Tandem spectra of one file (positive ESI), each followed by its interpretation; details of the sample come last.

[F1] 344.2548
199.1806 (999, C11H23N2O+), 200.1840 (66), 227.1756 (213, C12H23N2O2+), 231.1705 (120, C11H23N2O3+)
Interpretation: [M+H]+ of C17H33N3O4; a weak lead is Ile-Leu-Val, CCC(C)C(N)C(=O)NC(CC(C)C)C(=O)NC(C(=O)O)C(C)C or something close to it. Estimated probability 0.51. Elutes at 2.4 min.
Structure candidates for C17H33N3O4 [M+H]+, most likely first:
Leu-Leu-Val, CC(C)CC(N)C(=O)NC(CC(C)C)C(=O)NC(C(=O)O)C(C)C, p=5%
Ile-Ile-Val, CCC(C)C(N)C(=O)NC(C(=O)NC(C(=O)O)C(C)C)C(C)CC, p=5%
Ile-Leu-Val, CCC(C)C(N)C(=O)NC(CC(C)C)C(=O)NC(C(=O)O)C(C)C, p=4%
Leu-Ile-Val, CCC(C)C(NC(=O)C(N)CC(C)C)C(=O)NC(C(=O)O)C(C)C, p=3%
none of these, p=83%

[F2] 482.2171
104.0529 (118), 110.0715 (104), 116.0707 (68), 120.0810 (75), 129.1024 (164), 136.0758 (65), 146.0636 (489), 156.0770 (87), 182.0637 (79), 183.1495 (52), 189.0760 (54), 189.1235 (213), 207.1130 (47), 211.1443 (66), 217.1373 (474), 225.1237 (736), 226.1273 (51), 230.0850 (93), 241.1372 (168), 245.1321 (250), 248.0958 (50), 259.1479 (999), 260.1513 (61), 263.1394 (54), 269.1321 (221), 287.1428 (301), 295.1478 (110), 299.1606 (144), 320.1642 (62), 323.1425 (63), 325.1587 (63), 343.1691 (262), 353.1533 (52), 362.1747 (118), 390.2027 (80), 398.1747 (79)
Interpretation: Fragments with one fitting formula: 156.0770 C6H10N3O2+, 116.0707 C5H10NO2+, 110.0715 C5H8N3+. Ranked ion formulas (unconfirmed): C19H36N3O9S+, score 0.13. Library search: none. Elutes at 2.4 min.

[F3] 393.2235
114.0914 (285, C6H12NO+), 128.1071 (820, C7H14NO+), 129.1103 (41), 212.0918 (51, C10H14NO4+), 227.1756 (157, C12H23N2O2+), 231.1705 (253, C11H23N2O3+), 255.1704 (51, C13H23N2O3+), 273.1811 (999, C13H25N2O4+), 274.1845 (109), 309.1811 (255, C16H25N2O4+ loss of CH8O4), 357.2023 (42, C17H29N2O6+ loss of 2 H2O)
Interpretation: Ion formula probably C17H33N2O8+. Estimated probability 0.55. Elutes at 2.6 min.

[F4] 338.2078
120.0810 (41), 128.0708 (144, C6H10NO2+), 129.1024 (43), 167.1545 (999, C10H19N2+), 168.1578 (59), 195.1494 (773, C11H19N2O+), 196.1528 (62), 223.1445 (847, C12H19N2O2+), 224.1481 (67), 241.1550 (97, C12H21N2O3+ loss of C5H7NO), 302.1604 (56), 338.2072 (66, C17H28N3O4+ precursor)
Interpretation: C17H28N3O4+; most likely C17H27N3O4 as [M+H]+. No structure assigned. Estimated probability 0.89. Elutes at 2.5 min.

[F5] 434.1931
110.0714 (125, C5H8N3+), 112.0871 (72, C5H10N3+), 116.0708 (122, C5H10NO2+), 120.0810 (238), 129.1024 (254), 132.1020 (59, C6H14NO2+), 166.0865 (99, C9H12NO2+), 167.1545 (91, C10H19N2+), 179.1182 (215, C10H15N2O+), 180.1022 (276, C10H14NO2+), 189.0760 (119, C8H13O5+), 195.1498 (71, C11H19N2O+), 197.1287 (98, C10H17N2O2+), 198.0918 (72, C13H12NO+), 201.1238 (110, C9H17N2O3+), 207.1133 (247, C11H15N2O2+), 223.1446 (135, C12H19N2O2+), 224.0921 (164, C11H14NO4+), 225.1238 (360, C11H17N2O3+), 229.1341 (368, C14H17N2O+), 243.1344 (143, C11H19N2O4+), 260.1397 (74, C14H18N3O2+), 263.1396 (925, C14H19N2O3+), 264.1429 (212), 275.1393 (999, C15H19N2O3+), 275.1512 (280, C16H21NO3+•), 276.1428 (109), 303.1458 (132, C17H21NO4+•), 321.1562 (314, C17H23NO5+•), 343.1330 (277, C21H17N3O2+•), 355.1660 (75, C20H23N2O4+ loss of CH5NO3), 372.1923 (98, C20H26N3O4+ loss of CH2O3), 373.1760 (114, C20H25N2O5+ loss of CH3NO2), 390.2026 (130, C20H28N3O5+ loss of CO2), 417.1668 (109, C21H25N2O7+ loss of NH3), 434.1959 (135, C21H28N3O7+ precursor)
Interpretation: Ion formula probably C21H28N3O7+. This scan alone may not settle the call. Estimated probability 0.64. Elutes at 2.6 min.

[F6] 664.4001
116.0708 (67, C5H10NO2+), 129.1024 (81), 155.0817 (82, C7H11N2O2+), 169.1338 (135, C9H17N2O+), 197.1288 (121, C10H17N2O2+), 213.1237 (904, C10H17N2O3+), 214.1273 (51), 226.1553 (85, C11H20N3O2+), 254.1504 (181, C12H20N3O3+), 263.1396 (57, C14H19N2O3+), 296.1971 (53, C15H26N3O3+), 308.1971 (93, C16H26N3O3+), 312.1926 (45), 325.2238 (284, C16H29N4O3+), 353.2190 (453, C17H29N4O4+), 354.2231 (47), 379.2707 (55), 407.2659 (156), 424.2925 (364), 431.2618 (134, C18H35N6O6+), 452.2875 (269, C22H38N5O5+), 453.2899 (44), 526.3348 (41, C24H44N7O6+), 544.3458 (999, C24H46N7O7+), 545.3484 (182), 628.3679 (86)
Interpretation: C32H54N7O8+; most likely C32H53N7O8 as [M+H]+. No structure assigned. Class: Polypeptides. This scan alone may not settle the call. Estimated probability 0.89. Elutes at 2.6 min.

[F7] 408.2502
136.0759 (46), 182.0814 (104, C9H12NO3+), 199.1807 (999, C11H23N2O+), 200.1841 (74), 216.0771 (96, C11H10N3O2+), 227.1757 (207, C12H23N2O2+), 295.1656 (104, C15H23N2O4+)
Interpretation: [M+H]+ of C21H33N3O5; a weak lead is Ile-Leu-Tyr, CCC(C)C(N)C(=O)NC(CC(C)C)C(=O)NC(Cc1ccc(O)cc1)C(=O)O or something close to it. Estimated probability 0.52. Elutes at 2.7 min.

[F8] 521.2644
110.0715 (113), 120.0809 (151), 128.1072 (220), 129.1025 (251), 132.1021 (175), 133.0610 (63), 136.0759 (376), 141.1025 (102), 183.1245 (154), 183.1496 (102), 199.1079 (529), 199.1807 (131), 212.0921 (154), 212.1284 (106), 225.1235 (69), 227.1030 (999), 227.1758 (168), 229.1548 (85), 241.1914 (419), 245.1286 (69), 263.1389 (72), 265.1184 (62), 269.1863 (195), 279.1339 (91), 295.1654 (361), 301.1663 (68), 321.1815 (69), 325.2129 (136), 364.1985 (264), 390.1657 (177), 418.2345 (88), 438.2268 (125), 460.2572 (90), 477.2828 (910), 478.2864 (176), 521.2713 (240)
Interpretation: Fragments with one fitting formula: 141.1025 C7H13N2O+, 132.1021 C6H14NO2+, 128.1072 C7H14NO+, 110.0715 C5H8N3+. No confident formula. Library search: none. Elutes at 2.6 min.

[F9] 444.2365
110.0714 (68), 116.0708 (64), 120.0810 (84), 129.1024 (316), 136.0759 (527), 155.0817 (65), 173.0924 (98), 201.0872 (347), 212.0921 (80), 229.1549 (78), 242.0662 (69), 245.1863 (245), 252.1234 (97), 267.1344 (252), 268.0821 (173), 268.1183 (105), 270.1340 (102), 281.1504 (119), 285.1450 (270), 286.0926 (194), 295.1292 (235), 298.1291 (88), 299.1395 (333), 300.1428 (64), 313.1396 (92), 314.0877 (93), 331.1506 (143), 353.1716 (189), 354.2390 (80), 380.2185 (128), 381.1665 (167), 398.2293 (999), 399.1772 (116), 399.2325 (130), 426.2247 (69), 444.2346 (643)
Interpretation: Likely calcium adduct ion: CaC17H39N3O6Na+. Estimated probability 0.51. Elutes at 2.5 min.

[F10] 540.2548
110.0714 (219, C5H8N3+), 114.0914 (173, C6H12NO+), 116.0708 (510, C5H10NO2+), 120.0809 (123), 127.0866 (70, C6H11N2O+), 129.1023 (436), 136.0759 (348), 147.1130 (98, C6H15N2O2+), 156.0770 (148, C6H10N3O2+), 187.1080 (71, C8H15N2O3+), 211.1445 (83, C11H19N2O2+), 215.1395 (71, C10H19N2O3+), 216.0771 (80, C11H10N3O2+), 229.1553 (147, C11H21N2O3+), 233.1292 (125, C13H17N2O2+), 234.1336 (94, C10H20NO5+), 235.1445 (154, C13H19N2O2+), 237.1236 (68, C12H17N2O3+), 244.1660 (68, C11H22N3O3+), 261.1238 (78, C14H17N2O3+), 263.1393 (111, C14H19N2O3+), 277.1552 (999, C15H21N2O3+), 278.1584 (104), 279.1343 (605, C14H19N2O4+), 280.1382 (115), 282.0973 (79, C13H16NO6+), 285.1450 (110, C13H21N2O5+), 295.1290 (131, C14H19N2O5+), 305.1501 (357, C16H21N2O4+), 313.1553 (118, C18H21N2O3+), 341.1504 (77), 361.1761 (197, C19H25N2O5+), 364.1882 (141), 382.1976 (204, C18H28N3O6+), 456.2126 (66, C24H30N3O6+ loss of CH8O4), 495.2834 (188)
Interpretation: C25H38N3O10+; most likely C25H37N3O10 as [M+H]+. No structure assigned. Estimated probability 0.85. Elutes at 2.4 min.

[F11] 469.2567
110.0714 (13, C5H8N3+), 112.0870 (48, C5H10N3+), 115.0867 (16, C5H11N2O+), 120.0809 (42), 129.1024 (154), 140.0820 (52, C6H10N3O+), 157.1087 (145, C6H13N4O+), 166.0865 (13, C9H12NO2+), 175.1192 (15, C6H15N4O2+), 217.1339 (47, C13H17N2O+), 229.1552 (12, C11H21N2O3+), 244.1448 (25, C14H18N3O+), 245.1288 (31, C14H17N2O2+), 256.0821 (12, C12H10N5O2+), 259.1557 (154, C14H19N4O+), 260.1596 (15), 260.1972 (25, C12H26N3O3+), 276.1824 (61, C14H22N5O+), 287.1505 (49, C15H19N4O2+), 304.1772 (114, C15H22N5O2+), 305.1615 (103, C15H21N4O3+), 305.1803 (15), 306.1648 (12), 313.1549 (34, C18H21N2O3+), 322.1878 (275, C15H24N5O3+), 323.1912 (27), 357.2137 (20), 410.2078 (13, C23H28N3O4+ loss of CH5N3), 433.2351 (12, C24H29N6O2+ loss of 2 H2O), 452.2298 (213, C24H30N5O4+ loss of NH3), 453.2332 (39), 469.2565 (999, C24H33N6O4+ precursor)
Interpretation: [M+H]+ of C24H32N6O4; a weak lead is Arg-Phe-Phe, NC(N)=NCCCC(N)C(=O)NC(Cc1ccccc1)C(=O)NC(Cc1ccccc1)C(=O)O or something close to it. Estimated probability 0.52. Elutes at 2.5 min.
Structure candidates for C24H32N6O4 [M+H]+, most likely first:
Arg-Phe-Phe, NC(N)=NCCCC(N)C(=O)NC(Cc1ccccc1)C(=O)NC(Cc1ccccc1)C(=O)O, p=39%
Phe-Arg-Phe, NC(N)=NCCCC(NC(=O)C(N)Cc1ccccc1)C(=O)NC(Cc1ccccc1)C(=O)O, p=5%
none of these, p=56%

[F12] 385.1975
110.0715 (69), 116.0707 (142, C5H10NO2+), 120.0809 (207), 129.1023 (137), 132.1021 (42, C6H14NO2+), 143.1181 (74, C7H15N2O+), 150.0587 (103), 162.0916 (70, C10H12NO+), 171.0655 (83, C8H11O4+), 171.1130 (101, C8H15N2O2+), 207.1131 (999, C11H15N2O2+), 208.1166 (264), 212.0921 (78, C10H14NO4+), 215.1394 (140, C10H19N2O3+), 225.1602 (44, C12H21N2O2+), 229.1551 (108, C11H21N2O3+), 235.1082 (69, C12H15N2O3+), 240.1232 (101, C12H18NO4+), 243.1346 (46, C11H19N2O4+), 268.1182 (51, C13H18NO5+), 286.1765 (95), 311.1604 (110, C15H23N2O5+ loss of C3H6O2), 385.1974 (148, C18H29N2O7+ precursor)
Interpretation: Ion formula probably C18H29N2O7+. Estimated probability 0.54. Elutes at 2.5 min.

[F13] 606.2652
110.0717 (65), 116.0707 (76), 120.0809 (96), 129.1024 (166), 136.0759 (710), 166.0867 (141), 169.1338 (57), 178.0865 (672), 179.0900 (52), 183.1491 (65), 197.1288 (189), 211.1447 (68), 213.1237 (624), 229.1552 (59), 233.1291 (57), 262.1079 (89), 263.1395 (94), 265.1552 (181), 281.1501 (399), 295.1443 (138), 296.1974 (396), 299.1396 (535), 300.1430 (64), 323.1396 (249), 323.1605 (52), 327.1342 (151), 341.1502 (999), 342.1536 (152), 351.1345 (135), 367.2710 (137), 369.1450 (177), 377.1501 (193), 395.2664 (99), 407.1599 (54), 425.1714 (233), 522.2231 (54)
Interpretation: Fragments with one fitting formula: 169.1338 C9H17N2O+, 166.0867 C9H12NO2+, 116.0707 C5H10NO2+, 110.0717 C5H8N3+. No confident formula. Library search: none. Elutes at 2.7 min.

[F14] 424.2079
132.1021 (46, C6H14NO2+), 136.0759 (806), 197.1287 (71, C10H17N2O2+), 202.0864 (173, C12H12NO2+), 213.1236 (148, C10H17N2O3+), 243.1343 (278, C11H19N2O4+), 247.1081 (48, C13H15N2O3+), 265.1187 (999, C13H17N2O4+), 266.1223 (96), 293.1135 (321, C14H17N2O5+)
Interpretation: [M+H]+ of C20H29N3O7; a weak lead is Tyr-Leu-Glu, CC(C)CC(NC(=O)C(N)Cc1ccc(O)cc1)C(=O)NC(CCC(=O)O)C(=O)O or something close to it. Estimated probability 0.51. Elutes at 2.4 min.

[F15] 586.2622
129.1024 (48), 136.0758 (416), 148.0606 (137, C5H10NO4+), 178.0864 (636, C10H12NO2+), 179.0897 (45), 212.1284 (95, C11H18NO3+), 227.1028 (43, C10H15N2O4+), 245.1651 (92, C15H21N2O+), 249.1601 (561, C14H21N2O2+), 250.1638 (55), 261.1449 (318, C11H21N2O5+), 262.1078 (59, C14H16NO4+), 273.1601 (214, C16H21N2O2+), 277.1551 (279, C15H21N2O3+), 280.1185 (51, C14H18NO5+), 291.1707 (999, C16H23N2O3+), 292.1741 (121), 301.1549 (174, C17H21N2O3+), 303.1555 (47, C13H23N2O6+), 319.1656 (247, C17H23N2O4+), 327.1707 (196, C19H23N2O3+), 339.1552 (41, C16H23N2O6+), 355.1656 (76), 357.1812 (65, C20H25N2O4+), 375.1917 (208, C20H27N2O5+), 502.2192 (95, C25H32N3O8+ loss of CH8O4)
Interpretation: Ion formula probably C26H40N3O12+. Estimated probability 0.55. Elutes at 2.5 min.

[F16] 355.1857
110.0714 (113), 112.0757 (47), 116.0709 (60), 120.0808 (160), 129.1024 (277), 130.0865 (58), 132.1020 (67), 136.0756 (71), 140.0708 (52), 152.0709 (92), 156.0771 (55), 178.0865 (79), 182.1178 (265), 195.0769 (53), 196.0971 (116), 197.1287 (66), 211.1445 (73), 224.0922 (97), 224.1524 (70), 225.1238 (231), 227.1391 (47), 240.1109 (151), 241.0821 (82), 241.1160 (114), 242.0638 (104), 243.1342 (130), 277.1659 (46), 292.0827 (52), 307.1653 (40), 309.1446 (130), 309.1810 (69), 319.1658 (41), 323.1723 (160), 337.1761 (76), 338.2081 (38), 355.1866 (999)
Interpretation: Mass differences fit H2O to 337.1761, 2 H2O to 319.1658, CH2O2 to 309.1810, C2H6O to 309.1446. Ranked ion formulas (unconfirmed): C17H27N2O6+, score 0.84. If right, neutral C17H26N2O6, [M+H]+. Assuming C17H27N2O6+: fragment formulas: 337.1761 C17H25N2O5+, 319.1658 C17H23N2O4+, 309.1810 C16H25N2O4+, 309.1446 C15H21N2O5+, 307.1653 C16H23N2O4+, 277.1659 C13H25O6+, 243.1342 C11H19N2O4+, 241.0821 C10H13N2O5+, 227.1391 C11H19N2O3+, 225.1238 C11H17N2O3+, 224.0922 C11H14NO4+, 211.1445 C11H19N2O2+, 197.1287 C10H17N2O2+, 196.0971 C10H14NO3+, 195.0769 C9H11N2O3+, 182.1178 C10H16NO2+, 178.0865 C10H12NO2+, 152.0709 C8H10NO2+, 140.0708 C7H10NO2+, 132.1020 C6H14NO2+, 130.0865 C6H12NO2+, 116.0709 C5H10NO2+, 112.0757 C6H10NO+. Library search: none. Elutes at 2.4 min.

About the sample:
Organism: Paenibacillus sp. BK673
Instrument: Q Exactive
This injection: method: C18 reverse phase, positive mode, Q Exactive; material: culture supernatant; medium: R2A; extract: methanol-water (1:1); strain: Paenibacillus sp. BK673
Title: Populus trees 153 microbial isolates
